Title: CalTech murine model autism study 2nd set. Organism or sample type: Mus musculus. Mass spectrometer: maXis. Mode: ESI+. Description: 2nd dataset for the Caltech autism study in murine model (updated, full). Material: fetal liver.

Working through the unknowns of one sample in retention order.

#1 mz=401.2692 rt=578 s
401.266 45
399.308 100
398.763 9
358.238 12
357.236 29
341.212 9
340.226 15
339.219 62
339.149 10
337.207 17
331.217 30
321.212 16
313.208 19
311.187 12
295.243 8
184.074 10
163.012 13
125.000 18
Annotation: Not annotated.

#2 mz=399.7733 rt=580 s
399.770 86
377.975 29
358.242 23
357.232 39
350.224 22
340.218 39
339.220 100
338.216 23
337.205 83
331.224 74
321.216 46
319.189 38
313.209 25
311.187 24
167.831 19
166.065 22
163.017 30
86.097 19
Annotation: Unknown.

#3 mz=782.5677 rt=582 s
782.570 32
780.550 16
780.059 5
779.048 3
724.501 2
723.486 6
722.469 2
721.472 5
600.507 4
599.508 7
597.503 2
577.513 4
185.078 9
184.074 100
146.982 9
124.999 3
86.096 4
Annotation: Best ion formula, uncertain: C44H81NO8P+. Class: Glycerophospholipids. (p = 0.70).
Peaks: 782.570 C44H81NO8P+ (precursor); 184.074 C5H15NO4P+; 86.096 C5H12N+

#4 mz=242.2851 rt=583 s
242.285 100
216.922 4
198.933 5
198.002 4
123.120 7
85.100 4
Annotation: The ion is C16H36N+.

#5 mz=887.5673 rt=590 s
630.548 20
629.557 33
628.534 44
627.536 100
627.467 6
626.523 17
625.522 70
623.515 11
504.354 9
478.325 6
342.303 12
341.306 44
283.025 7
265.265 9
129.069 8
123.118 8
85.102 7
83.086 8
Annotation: Likely formula C47H83O13P ([M+H]+, ion C47H84O13P+). Class: Glycerophospholipids. (p = 0.75).
Peaks: 627.536 C41H71O4+; 341.306 C21H41O3+; 129.069 C10H9+; 85.102 C6H13+; 83.086 C6H11+

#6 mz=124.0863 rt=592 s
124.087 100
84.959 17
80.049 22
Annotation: Likely formula C6H9N3 ([M+H]+, ion C6H10N3+). A better scan would help confirm this. (p = 0.81).
Peaks: 124.087 C6H10N3+ (precursor); 80.049 C5H6N+
Possible structures for C6H9N3 [M+H]+ (probability): benzene-1,3,5-triamine, Nc1cc(N)cc(N)c1 (22%); benzene-1,2,4-triamine, Nc1ccc(N)c(N)c1 (5%); not listed (73%)

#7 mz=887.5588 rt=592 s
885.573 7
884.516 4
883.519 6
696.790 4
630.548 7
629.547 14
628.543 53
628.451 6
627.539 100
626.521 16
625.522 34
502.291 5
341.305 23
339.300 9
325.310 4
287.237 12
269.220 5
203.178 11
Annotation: Likely formula C47H83O13P ([M+H]+, ion C47H84O13P+). Class: Glycerophospholipids. (p = 0.71).
Peaks: 628.543 C41H72O4+•; 627.539 C41H71O4+; 341.305 C21H41O3+; 325.310 C21H41O2+; 287.237 C20H31O+; 203.178 C15H23+

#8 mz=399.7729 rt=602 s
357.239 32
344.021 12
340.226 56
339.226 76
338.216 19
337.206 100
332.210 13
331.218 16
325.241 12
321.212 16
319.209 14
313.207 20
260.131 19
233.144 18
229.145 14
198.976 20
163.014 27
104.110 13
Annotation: No confident match or formula.

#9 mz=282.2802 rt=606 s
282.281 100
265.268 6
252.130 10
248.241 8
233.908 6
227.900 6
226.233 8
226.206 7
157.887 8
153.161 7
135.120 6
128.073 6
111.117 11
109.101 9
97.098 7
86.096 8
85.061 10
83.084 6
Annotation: Best ion formula, uncertain: C18H36NO+.

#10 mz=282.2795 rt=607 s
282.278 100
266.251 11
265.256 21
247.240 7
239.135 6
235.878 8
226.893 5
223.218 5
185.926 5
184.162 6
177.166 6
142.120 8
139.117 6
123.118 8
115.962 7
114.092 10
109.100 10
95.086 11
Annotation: The ion is C18H36NO+.

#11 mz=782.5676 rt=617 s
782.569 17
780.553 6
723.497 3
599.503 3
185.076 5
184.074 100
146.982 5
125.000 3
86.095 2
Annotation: Best ion formula, uncertain: C44H81NO8P+. Class: Glycerophospholipids. (p = 0.70).
Peaks: 782.569 C44H81NO8P+ (precursor); 184.074 C5H15NO4P+

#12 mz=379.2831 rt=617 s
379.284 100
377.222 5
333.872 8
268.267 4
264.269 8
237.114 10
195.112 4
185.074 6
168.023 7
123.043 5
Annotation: The ion is C21H40NaO4+. This ion alone may not settle the call.

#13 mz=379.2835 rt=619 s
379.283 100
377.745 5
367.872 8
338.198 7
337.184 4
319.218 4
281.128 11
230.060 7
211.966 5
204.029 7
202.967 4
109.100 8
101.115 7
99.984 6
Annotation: The ion is C21H40NaO4+. This ion alone may not settle the call.

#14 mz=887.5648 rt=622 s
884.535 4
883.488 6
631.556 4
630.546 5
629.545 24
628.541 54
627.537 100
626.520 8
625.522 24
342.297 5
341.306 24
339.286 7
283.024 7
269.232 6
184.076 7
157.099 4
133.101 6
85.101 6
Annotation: Tentatively the lipid PI 38:4 (C47H83O13P, [M+H]+). (p = 0.50).
Peaks: 628.541 C41H72O4+•; 627.537 C41H71O4+; 341.306 C21H41O3+; 133.101 C10H13+; 85.101 C6H13+

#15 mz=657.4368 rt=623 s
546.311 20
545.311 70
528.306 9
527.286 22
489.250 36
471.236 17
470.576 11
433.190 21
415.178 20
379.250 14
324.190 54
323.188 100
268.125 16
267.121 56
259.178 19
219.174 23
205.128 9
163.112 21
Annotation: Best ion formula, uncertain: C39H61O8+. (p = 0.68).
Peaks: 545.311 C31H45O8+; 489.250 C27H37O8+; 471.236 C27H35O7+; 415.178 C23H27O7+; 379.250 C22H35O5+; 324.190 C25H24+•; 323.188 C18H27O5+; 219.174 C15H23O+; 163.112 C11H15O+
Possible structures for C39H60O8 [M+H]+ (probability): CC(C)(C)c1cc(CCC(=O)OCC(CO)(CO)COC(=O)CCc2cc(C(C)(C)C)c(O)c(C(C)(C)C)c2)cc(C(C)(C)C)c1O (38%); CC(C)(C)c1cc(CCC(=O)OCC(C)(COC(=O)CCc2cc(C(C)(C)C)c(O)c(C(C)(C)C)c2)C(O)O)cc(C(C)(C)C)c1O (7%); not listed (55%)

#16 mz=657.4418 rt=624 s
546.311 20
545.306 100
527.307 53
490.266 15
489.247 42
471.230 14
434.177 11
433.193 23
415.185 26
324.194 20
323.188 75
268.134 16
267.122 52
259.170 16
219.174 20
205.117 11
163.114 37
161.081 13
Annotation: Best ion formula, uncertain: C39H61O8+. A better scan would help confirm this.

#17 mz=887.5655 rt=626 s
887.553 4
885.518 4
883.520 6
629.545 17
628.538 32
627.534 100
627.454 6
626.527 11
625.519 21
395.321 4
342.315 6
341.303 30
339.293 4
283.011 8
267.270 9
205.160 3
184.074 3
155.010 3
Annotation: Tentatively the lipid PI 38:4 (C47H83O13P, [M+H]+). (p = 0.50).
Peaks: 627.534 C41H71O4+; 626.527 C41H70O4+•; 341.303 C21H41O3+; 283.011 C11H7O9+; 267.270 C18H35O+

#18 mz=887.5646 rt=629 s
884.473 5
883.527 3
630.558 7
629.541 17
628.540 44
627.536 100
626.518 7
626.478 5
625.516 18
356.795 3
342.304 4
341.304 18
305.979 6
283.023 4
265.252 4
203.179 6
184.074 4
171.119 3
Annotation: Likely formula C47H83O13P ([M+H]+, ion C47H84O13P+). Class: Glycerophospholipids. (p = 0.72).
Peaks: 627.536 C41H71O4+; 341.304 C21H41O3+; 265.252 C18H33O+; 203.179 C15H23+

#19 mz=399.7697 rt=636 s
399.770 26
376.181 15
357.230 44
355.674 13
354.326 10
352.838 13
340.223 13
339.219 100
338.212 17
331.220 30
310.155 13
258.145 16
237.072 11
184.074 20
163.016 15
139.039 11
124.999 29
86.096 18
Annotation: Not annotated.

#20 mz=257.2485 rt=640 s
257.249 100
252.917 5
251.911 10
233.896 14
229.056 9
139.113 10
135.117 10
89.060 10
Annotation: Likely formula C16H32O2 ([M+H]+, ion C16H33O2+).

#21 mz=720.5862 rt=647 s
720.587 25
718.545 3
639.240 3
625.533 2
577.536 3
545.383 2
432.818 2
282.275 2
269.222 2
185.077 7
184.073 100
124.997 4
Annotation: Tentatively the lipid PC O-32:0 (C40H82NO7P, [M+H]+). A better scan would help confirm this. (p = 0.66).
Peaks: 720.587 C40H83NO7P+ (precursor); 184.073 C5H15NO4P+

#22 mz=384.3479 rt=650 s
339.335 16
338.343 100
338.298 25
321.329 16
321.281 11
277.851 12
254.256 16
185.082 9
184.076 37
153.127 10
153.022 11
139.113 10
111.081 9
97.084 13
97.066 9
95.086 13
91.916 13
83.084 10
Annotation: Neutral losses: CH2O2 to 338.343. Ranked ion formulas (unconfirmed): C23H46NO3+ 0.92. If right, neutral C23H45NO3, [M+H]+. Assuming C23H46NO3+: fragments: 338.343 C22H44NO+, 321.281 C21H37O2+, 153.127 C10H17O+, 139.113 C9H15O+, 111.081 C7H11O+, 97.066 C6H9O+, 95.086 C7H11+.

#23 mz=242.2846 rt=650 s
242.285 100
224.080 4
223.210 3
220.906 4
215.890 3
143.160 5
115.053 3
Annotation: Best ion formula, uncertain: C16H36N+.

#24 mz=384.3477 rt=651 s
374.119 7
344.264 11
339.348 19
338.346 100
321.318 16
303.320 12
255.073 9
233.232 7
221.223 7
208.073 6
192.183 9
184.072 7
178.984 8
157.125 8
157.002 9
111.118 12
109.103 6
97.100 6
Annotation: The ion is C23H46NO3+.

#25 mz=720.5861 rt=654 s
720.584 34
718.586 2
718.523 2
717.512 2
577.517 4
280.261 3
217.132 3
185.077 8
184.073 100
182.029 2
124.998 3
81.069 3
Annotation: Likely the lipid PC O-32:0 (C40H82NO7P, [M+H]+). A better scan would help confirm this. (p = 0.70).
Peaks: 720.584 C40H83NO7P+ (precursor); 577.517 C37H69O4+; 184.073 C5H15NO4P+
